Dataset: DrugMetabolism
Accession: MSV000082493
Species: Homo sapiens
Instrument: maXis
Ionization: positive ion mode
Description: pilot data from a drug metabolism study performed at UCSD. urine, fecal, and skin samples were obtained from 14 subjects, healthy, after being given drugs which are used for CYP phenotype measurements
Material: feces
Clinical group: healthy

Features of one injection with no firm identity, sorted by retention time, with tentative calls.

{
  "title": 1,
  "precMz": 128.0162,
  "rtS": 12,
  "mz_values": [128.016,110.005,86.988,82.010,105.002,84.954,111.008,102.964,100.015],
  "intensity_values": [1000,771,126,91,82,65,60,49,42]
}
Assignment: [M+H]+ of C5H5NOS; best candidate, uncertain: Pyrithione, On1ccccc1=S.
Structure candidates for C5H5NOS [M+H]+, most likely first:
Pyrithione, On1ccccc1=S 0.65
other 0.35
Annotated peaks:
128.016: precursor
110.005: C5H4NS+ (H2O lost)

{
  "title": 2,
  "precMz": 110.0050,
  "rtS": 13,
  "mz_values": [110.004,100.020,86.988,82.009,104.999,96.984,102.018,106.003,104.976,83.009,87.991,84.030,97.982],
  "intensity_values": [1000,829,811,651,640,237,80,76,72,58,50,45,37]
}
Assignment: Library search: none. Formula: undetermined. Mass differences fit CO to 82.009.

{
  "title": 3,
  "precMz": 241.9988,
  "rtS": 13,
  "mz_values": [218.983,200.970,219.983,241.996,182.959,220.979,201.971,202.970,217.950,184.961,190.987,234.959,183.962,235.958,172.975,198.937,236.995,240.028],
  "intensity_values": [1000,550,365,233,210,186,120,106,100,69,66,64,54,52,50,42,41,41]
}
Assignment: Likely inorganic or metal-containing ion.

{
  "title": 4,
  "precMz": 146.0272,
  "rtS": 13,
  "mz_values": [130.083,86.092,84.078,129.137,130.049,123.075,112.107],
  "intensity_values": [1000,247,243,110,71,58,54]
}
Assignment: Likely inorganic or metal-containing ion. This scan alone may not settle the call.

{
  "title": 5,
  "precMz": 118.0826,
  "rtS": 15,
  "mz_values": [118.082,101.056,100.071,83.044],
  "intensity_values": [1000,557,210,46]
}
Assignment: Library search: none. Formula: undetermined. Mass differences fit NH3 to 101.056, H2O to 100.071.

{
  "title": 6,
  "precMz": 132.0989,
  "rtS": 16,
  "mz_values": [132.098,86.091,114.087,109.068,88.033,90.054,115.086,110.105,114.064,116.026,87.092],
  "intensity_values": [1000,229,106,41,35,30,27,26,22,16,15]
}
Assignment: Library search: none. Formula: undetermined. Mass differences fit H2O to 114.087.

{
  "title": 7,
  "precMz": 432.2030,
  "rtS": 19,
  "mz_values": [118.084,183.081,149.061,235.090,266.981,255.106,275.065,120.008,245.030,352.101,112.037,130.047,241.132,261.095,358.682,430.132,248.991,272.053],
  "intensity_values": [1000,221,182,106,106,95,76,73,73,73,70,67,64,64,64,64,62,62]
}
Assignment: Tentative composition C23H30NO7+. This scan alone may not settle the call.

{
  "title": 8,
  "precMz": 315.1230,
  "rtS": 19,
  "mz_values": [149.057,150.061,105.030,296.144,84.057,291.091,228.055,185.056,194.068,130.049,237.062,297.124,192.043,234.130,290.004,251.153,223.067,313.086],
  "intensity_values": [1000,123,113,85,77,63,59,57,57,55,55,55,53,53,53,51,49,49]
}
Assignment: Tentative composition C18H19O5+. This scan alone may not settle the call. Some main peaks are unassigned, so the spectrum may be mixed.

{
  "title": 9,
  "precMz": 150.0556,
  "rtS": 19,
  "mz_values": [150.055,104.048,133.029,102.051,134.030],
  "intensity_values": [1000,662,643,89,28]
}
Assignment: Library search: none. Formula: undetermined. Mass differences fit NH3 to 133.029, CH4S to 102.051.

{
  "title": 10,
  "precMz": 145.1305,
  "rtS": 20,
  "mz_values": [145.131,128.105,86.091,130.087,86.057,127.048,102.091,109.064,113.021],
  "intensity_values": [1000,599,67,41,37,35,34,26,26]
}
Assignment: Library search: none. Formula: undetermined. Mass differences fit NH3 to 128.105.

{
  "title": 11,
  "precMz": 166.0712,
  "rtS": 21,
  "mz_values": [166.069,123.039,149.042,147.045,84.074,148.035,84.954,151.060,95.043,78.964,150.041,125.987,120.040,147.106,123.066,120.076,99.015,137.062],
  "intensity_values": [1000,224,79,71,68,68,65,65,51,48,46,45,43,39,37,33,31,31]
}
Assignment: Tentative composition C5H12NO5+. Another ion of the same compound would help confirm this.

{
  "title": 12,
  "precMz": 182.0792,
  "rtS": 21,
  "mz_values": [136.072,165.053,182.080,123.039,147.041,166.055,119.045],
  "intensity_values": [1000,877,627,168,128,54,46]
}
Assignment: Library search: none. Formula: undetermined. Mass differences fit NH3 to 165.053, H2O + NH3 to 147.041, CH2O2 to 136.072.

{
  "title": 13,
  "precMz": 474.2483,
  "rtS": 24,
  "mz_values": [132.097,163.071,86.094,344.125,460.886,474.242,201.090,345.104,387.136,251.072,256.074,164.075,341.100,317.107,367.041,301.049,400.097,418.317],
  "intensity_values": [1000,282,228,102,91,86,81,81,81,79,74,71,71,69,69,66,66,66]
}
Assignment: Tentative composition C26H36NO7+. Some main peaks are unassigned, so the spectrum may be mixed.

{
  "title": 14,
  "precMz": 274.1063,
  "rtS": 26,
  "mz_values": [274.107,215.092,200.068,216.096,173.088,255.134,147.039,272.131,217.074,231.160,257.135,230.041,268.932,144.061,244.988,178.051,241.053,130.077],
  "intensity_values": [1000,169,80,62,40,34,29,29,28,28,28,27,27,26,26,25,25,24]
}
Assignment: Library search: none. Formula: undetermined.

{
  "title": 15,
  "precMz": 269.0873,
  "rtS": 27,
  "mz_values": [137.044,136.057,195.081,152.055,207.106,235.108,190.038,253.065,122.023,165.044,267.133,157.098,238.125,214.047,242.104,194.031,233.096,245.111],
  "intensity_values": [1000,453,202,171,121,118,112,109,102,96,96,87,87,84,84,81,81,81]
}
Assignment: Likely Inosine, O=c1nc[nH]c2c1ncn2C1OC(CO)C(O)C1O (C10H12N4O5, [M+H]+). This scan alone may not settle the call.
Structure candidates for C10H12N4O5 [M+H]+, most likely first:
Inosine, O=c1nc[nH]c2c1ncn2C1OC(CO)C(O)C1O 0.83
other 0.17
Annotated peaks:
152.055: C4H10NO5+
137.044: C4H9O5+
122.023: C6H4NO2+
